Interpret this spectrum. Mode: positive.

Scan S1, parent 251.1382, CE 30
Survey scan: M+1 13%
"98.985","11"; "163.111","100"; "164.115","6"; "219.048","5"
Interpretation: Ion formula probably C13H19N2O3+. This spectrum alone may not be enough to confirm it. It comes off at 12.1 min.

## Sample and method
Source: Homo sapiens
MS platform: Agilent 6545 QTOF
Preparation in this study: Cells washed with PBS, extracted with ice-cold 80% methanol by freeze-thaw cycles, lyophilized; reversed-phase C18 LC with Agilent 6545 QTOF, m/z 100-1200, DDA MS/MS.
Genotype: KDM2B knockdown (shKDM2B)
Material: breast cancer cells
Extract: 80% methanol
Strain: MDA-MB-231
Sample: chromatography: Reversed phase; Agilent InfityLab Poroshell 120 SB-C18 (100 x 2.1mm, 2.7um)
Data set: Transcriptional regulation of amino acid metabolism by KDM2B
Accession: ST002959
